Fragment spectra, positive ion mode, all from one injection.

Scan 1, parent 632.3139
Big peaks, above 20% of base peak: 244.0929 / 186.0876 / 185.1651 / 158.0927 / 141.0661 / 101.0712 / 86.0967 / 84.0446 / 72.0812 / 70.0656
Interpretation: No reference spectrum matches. Tentative formulas, best first: C27H46N5O12+, score 0.10. By mass alone: 141.0661 C6H9N2O2+, 101.0712 C4H9N2O+, 86.0967 C5H12N+, 84.0446 C4H6NO+, 72.0812 C4H10N+, 70.0656 C4H8N+. tR 1.5 min.

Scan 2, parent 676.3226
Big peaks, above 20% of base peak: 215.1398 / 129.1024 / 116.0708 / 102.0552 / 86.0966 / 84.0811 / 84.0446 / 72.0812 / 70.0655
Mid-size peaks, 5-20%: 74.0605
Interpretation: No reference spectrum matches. No formula scored well. By mass alone: 116.0708 C5H10NO2+, 102.0552 C4H8NO2+, 86.0966 C5H12N+, 84.0811 C5H10N+, 84.0446 C4H6NO+, 74.0605 C3H8NO+, 72.0812 C4H10N+, 70.0655 C4H8N+. tR 1.5 min.

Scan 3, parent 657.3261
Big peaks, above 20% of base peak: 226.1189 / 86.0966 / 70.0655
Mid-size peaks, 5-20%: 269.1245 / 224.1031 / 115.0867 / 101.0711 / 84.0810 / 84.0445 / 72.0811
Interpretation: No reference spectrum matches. No formula scored well. By mass alone: 115.0867 C5H11N2O+, 101.0711 C4H9N2O+, 86.0966 C5H12N+, 84.0810 C5H10N+, 84.0445 C4H6NO+, 72.0811 C4H10N+, 70.0655 C4H8N+. tR 1.7 min.

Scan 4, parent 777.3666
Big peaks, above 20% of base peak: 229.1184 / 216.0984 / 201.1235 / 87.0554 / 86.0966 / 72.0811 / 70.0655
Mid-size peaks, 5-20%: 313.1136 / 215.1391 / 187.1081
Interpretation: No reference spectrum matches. No formula scored well. By mass alone: 87.0554 C3H7N2O+, 86.0966 C5H12N+, 72.0811 C4H10N+, 70.0655 C4H8N+. tR 1.8 min.

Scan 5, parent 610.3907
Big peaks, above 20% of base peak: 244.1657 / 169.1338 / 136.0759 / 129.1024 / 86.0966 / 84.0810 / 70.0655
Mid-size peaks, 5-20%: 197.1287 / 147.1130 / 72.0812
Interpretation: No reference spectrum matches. No formula scored well. By mass alone: 147.1130 C6H15N2O2+, 136.0759 C8H10NO+, 86.0966 C5H12N+, 84.0810 C5H10N+, 72.0812 C4H10N+, 70.0655 C4H8N+. tR 1.9 min.

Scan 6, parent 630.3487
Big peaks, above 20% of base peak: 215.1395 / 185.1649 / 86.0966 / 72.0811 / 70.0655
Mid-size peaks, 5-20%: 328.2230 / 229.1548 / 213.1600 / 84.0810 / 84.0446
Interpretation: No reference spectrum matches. No formula scored well. By mass alone: 86.0966 C5H12N+, 84.0810 C5H10N+, 84.0446 C4H6NO+, 72.0811 C4H10N+, 70.0655 C4H8N+. tR 1.9 min.

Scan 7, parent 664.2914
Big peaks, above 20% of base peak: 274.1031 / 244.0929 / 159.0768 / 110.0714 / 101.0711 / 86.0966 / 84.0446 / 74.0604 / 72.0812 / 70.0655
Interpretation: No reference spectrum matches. No formula scored well. By mass alone: 159.0768 C6H11N2O3+, 101.0711 C4H9N2O+, 86.0966 C5H12N+, 84.0446 C4H6NO+, 74.0604 C3H8NO+, 72.0812 C4H10N+, 70.0655 C4H8N+. tR 2.0 min.

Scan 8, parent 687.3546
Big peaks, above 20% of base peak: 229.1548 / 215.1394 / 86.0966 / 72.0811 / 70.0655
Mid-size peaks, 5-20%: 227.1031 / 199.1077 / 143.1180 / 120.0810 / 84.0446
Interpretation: Ion C30H51N6O12+, likely [M+H]+ of C30H50N6O12; structure open. Confidence 0.76. tR 2.2 min.
Assigned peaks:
70.0655 = C4H8N+
72.0811 = C4H10N+
84.0446 = C4H6NO+
86.0966 = C5H12N+
143.1180 = C7H15N2O+
199.1077 = C9H15N2O3+
215.1394 = C10H19N2O3+
229.1548 = C11H21N2O3+

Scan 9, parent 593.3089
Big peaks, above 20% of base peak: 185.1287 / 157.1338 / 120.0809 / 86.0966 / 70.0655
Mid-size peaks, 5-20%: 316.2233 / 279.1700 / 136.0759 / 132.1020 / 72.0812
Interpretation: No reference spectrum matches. Tentative formulas, best first: C30H45N2O10+, score 0.10. By mass alone: 157.1338 C8H17N2O+, 136.0759 C8H10NO+, 86.0966 C5H12N+, 72.0812 C4H10N+, 70.0655 C4H8N+. tR 2.2 min.

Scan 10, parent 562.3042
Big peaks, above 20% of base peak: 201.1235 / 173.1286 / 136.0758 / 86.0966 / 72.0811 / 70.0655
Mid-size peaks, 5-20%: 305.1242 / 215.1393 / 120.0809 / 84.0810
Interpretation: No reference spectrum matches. No formula scored well. By mass alone: 86.0966 C5H12N+, 84.0810 C5H10N+, 72.0811 C4H10N+, 70.0655 C4H8N+. tR 2.2 min.

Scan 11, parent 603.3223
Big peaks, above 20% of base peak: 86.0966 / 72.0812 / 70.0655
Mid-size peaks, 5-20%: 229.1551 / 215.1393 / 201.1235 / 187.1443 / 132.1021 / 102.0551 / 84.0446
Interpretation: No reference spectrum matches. Tentative formulas, best first: C39H43N2O4+, score 0.12. By mass alone: 132.1021 C6H14NO2+, 102.0551 C4H8NO2+, 86.0966 C5H12N+, 84.0446 C4H6NO+, 72.0812 C4H10N+, 70.0655 C4H8N+. tR 2.2 min.

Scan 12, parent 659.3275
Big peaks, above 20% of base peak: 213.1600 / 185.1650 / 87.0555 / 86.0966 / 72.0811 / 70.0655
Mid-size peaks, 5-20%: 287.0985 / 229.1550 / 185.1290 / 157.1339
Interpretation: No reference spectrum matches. No formula scored well. By mass alone: 157.1339 C8H17N2O+, 87.0555 C3H7N2O+, 86.0966 C5H12N+, 72.0811 C4H10N+, 70.0655 C4H8N+. tR 2.3 min.

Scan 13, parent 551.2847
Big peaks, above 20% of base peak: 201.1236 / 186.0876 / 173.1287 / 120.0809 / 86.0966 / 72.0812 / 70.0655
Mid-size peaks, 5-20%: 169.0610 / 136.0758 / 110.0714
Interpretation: Best ion formula, uncertain: C25H39N6O8+. Confidence 0.69. tR 2.3 min.
Assigned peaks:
70.0655 = C4H8N+
72.0812 = C4H10N+
86.0966 = C5H12N+
110.0714 = C5H8N3+
136.0758 = C8H10NO+
169.0610 = C7H9N2O3+
173.1287 = C8H17N2O2+
186.0876 = C7H12N3O3+
201.1236 = C9H17N2O3+

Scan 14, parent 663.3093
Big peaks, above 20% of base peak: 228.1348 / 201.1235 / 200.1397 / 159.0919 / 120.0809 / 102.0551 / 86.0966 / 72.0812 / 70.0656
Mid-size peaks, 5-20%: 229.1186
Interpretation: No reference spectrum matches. Tentative formulas, best first: C28H47N4O14+, score 0.19. By mass alone: 159.0919 C10H11N2+, 102.0551 C4H8NO2+, 86.0966 C5H12N+, 72.0812 C4H10N+, 70.0656 C4H8N+. tR 2.4 min.

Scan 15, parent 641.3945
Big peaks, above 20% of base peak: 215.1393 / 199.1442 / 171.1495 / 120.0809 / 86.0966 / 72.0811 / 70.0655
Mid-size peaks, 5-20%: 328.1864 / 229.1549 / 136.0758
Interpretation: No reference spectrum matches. No formula scored well. By mass alone: 171.1495 C9H19N2O+, 86.0966 C5H12N+, 72.0811 C4H10N+, 70.0655 C4H8N+. tR 2.5 min.

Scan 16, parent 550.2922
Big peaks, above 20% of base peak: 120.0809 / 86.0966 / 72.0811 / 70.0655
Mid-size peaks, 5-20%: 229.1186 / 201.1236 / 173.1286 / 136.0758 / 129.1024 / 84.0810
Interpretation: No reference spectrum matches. No formula scored well. By mass alone: 86.0966 C5H12N+, 84.0810 C5H10N+, 72.0811 C4H10N+, 70.0655 C4H8N+. tR 2.5 min.

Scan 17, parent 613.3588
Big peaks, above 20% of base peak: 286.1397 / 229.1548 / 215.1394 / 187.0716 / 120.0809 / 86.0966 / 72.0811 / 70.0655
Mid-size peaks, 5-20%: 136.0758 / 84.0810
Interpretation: Best ion formula, uncertain: C28H49N6O9+. This scan alone may not settle the call. Confidence 0.55. tR 2.5 min.
Assigned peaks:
70.0655 = C4H8N+
72.0811 = C4H10N+
84.0810 = C5H10N+
86.0966 = C5H12N+
136.0758 = C8H10NO+
187.0716 = C7H11N2O4+
215.1394 = C10H19N2O3+
229.1548 = C11H21N2O3+
286.1397 = C12H20N3O5+

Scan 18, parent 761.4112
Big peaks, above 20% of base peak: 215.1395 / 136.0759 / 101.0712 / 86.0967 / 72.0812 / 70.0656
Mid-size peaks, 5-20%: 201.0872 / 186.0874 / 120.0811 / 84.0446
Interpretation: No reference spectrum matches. No formula scored well. By mass alone: 136.0759 C8H10NO+, 101.0712 C4H9N2O+, 86.0967 C5H12N+, 84.0446 C4H6NO+, 72.0812 C4H10N+, 70.0656 C4H8N+. tR 2.6 min.

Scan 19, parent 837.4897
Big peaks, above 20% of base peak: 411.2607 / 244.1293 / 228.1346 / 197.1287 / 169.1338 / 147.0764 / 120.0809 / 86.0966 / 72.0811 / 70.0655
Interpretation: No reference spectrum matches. No formula scored well. By mass alone: 147.0764 C5H11N2O3+, 86.0966 C5H12N+, 72.0811 C4H10N+, 70.0655 C4H8N+. tR 2.7 min.

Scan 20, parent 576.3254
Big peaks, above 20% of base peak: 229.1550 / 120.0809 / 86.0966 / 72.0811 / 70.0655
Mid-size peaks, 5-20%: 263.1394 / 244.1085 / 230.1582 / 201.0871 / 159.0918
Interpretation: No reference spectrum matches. Tentative formulas, best first: C25H46N5O10+, score 0.15. By mass alone: 159.0918 C10H11N2+, 86.0966 C5H12N+, 72.0811 C4H10N+, 70.0655 C4H8N+. tR 2.7 min.

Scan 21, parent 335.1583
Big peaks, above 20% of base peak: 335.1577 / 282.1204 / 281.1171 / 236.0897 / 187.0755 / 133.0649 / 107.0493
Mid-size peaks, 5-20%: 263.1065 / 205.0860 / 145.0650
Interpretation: Ion C15H24N2NaO5+, likely [M+Na]+ of C15H24N2O5; structure open. Class: Carboxylic acids and derivatives. Another ion of the same compound would help confirm this. Confidence 0.81. tR 2.7 min.
Assigned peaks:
107.0493 = C7H7O+
133.0649 = C9H9O+
145.0650 = C10H9O+
187.0755 = C12H11O2+
205.0860 = C12H13O3+
236.0897 = C10H15NNaO4+ (loss of C5H9NO)
335.1577 = precursor

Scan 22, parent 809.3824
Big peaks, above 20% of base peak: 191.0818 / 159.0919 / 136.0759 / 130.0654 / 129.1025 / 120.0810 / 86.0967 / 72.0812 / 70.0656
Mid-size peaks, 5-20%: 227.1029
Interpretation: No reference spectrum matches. No formula scored well. By mass alone: 159.0919 C10H11N2+, 136.0759 C8H10NO+, 130.0654 C9H8N+, 86.0967 C5H12N+, 72.0812 C4H10N+, 70.0656 C4H8N+. tR 2.8 min.

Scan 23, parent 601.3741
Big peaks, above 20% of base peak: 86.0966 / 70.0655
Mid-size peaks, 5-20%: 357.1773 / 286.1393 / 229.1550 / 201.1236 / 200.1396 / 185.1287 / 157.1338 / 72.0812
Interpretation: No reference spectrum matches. No formula scored well. By mass alone: 157.1338 C8H17N2O+, 86.0966 C5H12N+, 72.0812 C4H10N+, 70.0655 C4H8N+. tR 2.8 min.

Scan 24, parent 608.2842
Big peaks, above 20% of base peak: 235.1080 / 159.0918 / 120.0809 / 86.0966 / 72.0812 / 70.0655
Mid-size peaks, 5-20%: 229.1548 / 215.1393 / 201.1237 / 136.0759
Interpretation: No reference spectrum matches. No formula scored well. By mass alone: 159.0918 C10H11N2+, 136.0759 C8H10NO+, 86.0966 C5H12N+, 72.0812 C4H10N+, 70.0655 C4H8N+. tR 2.9 min.

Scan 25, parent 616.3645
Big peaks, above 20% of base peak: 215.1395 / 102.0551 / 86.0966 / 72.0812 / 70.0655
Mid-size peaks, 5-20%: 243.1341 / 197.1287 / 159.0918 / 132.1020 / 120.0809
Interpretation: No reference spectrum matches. No formula scored well. By mass alone: 159.0918 C10H11N2+, 102.0551 C4H8NO2+, 86.0966 C5H12N+, 72.0812 C4H10N+, 70.0655 C4H8N+. tR 2.9 min.

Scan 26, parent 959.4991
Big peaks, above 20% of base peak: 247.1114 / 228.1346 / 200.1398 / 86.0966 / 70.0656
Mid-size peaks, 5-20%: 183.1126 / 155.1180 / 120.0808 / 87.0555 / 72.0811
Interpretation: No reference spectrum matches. No formula scored well. By mass alone: 87.0555 C3H7N2O+, 86.0966 C5H12N+, 72.0811 C4H10N+, 70.0656 C4H8N+. tR 3.0 min.

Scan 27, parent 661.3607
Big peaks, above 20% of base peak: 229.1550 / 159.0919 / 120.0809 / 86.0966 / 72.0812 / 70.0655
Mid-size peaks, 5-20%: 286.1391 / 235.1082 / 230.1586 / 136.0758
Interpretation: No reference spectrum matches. No formula scored well. By mass alone: 159.0919 C10H11N2+, 86.0966 C5H12N+, 72.0812 C4H10N+, 70.0655 C4H8N+. tR 3.0 min.

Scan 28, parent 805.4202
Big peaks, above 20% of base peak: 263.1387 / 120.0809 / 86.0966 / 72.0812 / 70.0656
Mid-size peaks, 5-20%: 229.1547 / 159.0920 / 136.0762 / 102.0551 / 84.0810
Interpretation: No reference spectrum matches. No formula scored well. By mass alone: 159.0920 C10H11N2+, 136.0762 C8H10NO+, 102.0551 C4H8NO2+, 86.0966 C5H12N+, 84.0810 C5H10N+, 72.0812 C4H10N+, 70.0656 C4H8N+. tR 3.0 min.

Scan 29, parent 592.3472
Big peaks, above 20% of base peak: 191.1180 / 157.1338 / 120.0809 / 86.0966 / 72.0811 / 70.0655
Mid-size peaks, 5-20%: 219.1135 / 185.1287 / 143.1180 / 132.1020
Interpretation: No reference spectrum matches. No formula scored well. By mass alone: 157.1338 C8H17N2O+, 86.0966 C5H12N+, 72.0811 C4H10N+, 70.0655 C4H8N+. tR 3.0 min.

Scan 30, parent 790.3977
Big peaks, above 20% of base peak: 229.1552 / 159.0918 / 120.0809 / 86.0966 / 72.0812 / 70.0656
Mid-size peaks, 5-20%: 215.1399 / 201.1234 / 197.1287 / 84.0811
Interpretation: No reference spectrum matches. No formula scored well. By mass alone: 159.0918 C10H11N2+, 86.0966 C5H12N+, 84.0811 C5H10N+, 72.0812 C4H10N+, 70.0656 C4H8N+. tR 3.1 min.

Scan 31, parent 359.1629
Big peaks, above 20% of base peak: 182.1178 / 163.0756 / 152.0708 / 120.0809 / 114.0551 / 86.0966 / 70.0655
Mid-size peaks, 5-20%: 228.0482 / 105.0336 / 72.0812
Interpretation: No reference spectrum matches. Tentative formulas, best first: C16H27N2O5S+, score 0.59. The first would be C16H26N2O5S as [M+H]+. If C16H27N2O5S+: peaks explained: 228.0482 C13H10NOS+, 182.1178 C10H16NO2+, 163.0756 C10H11O2+, 152.0708 C8H10NO2+, 114.0551 C5H8NO2+, 105.0336 C7H5O+, 86.0966 C5H12N+, 72.0812 C4H10N+, 70.0655 C4H8N+. tR 3.2 min.

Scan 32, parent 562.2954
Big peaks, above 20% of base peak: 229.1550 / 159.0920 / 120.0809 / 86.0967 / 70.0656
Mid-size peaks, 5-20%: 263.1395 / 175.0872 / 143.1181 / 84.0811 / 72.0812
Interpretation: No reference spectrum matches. Tentative formulas, best first: C29H44N3O6S+, score 0.10. By mass alone: 159.0920 C10H11N2+, 143.1181 C7H15N2O+, 86.0967 C5H12N+, 84.0811 C5H10N+, 72.0812 C4H10N+, 70.0656 C4H8N+. tR 3.3 min.

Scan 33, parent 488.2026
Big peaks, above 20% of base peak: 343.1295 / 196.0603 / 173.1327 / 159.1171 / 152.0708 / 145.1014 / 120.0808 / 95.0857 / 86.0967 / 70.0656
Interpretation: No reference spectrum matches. Tentative formulas, best first: C24H30N3O8+, score 0.15. By mass alone: 173.1327 C13H17+, 159.1171 C12H15+, 152.0708 C8H10NO2+, 145.1014 C11H13+, 95.0857 C7H11+, 86.0967 C5H12N+, 70.0656 C4H8N+. tR 3.4 min.

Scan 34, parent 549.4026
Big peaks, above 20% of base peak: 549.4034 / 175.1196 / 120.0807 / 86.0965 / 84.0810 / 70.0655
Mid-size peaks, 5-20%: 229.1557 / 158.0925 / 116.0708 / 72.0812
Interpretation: Best ion formula, uncertain: C30H53N4O5+. Confidence 0.72. tR 3.5 min.
Assigned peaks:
70.0655 = C4H8N+
72.0812 = C4H10N+
84.0810 = C5H10N+
86.0965 = C5H12N+
116.0708 = C5H10NO2+
158.0925 = C6H12N3O2+
175.1196 = C6H15N4O2+
229.1557 = C11H21N2O3+
549.4034 = precursor
Candidates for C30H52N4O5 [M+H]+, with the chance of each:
Arg-HDCA, CC(CCC(=O)NC(CCCNC(=N)N)C(=O)O)C1CCC2C3CC(O)C4CC(O)CCC4(C)C3CCC12C (in silico) (0.07)
Arg-DCA, CC(CCC(=O)NC(CCCNC(=N)N)C(=O)O)C1CCC2C3CCC4CC(O)CCC4(C)C3CC(O)C12C (0.06)
something else (0.87)

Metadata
Sample origin: Mus musculus
MS platform: Q Exactive
This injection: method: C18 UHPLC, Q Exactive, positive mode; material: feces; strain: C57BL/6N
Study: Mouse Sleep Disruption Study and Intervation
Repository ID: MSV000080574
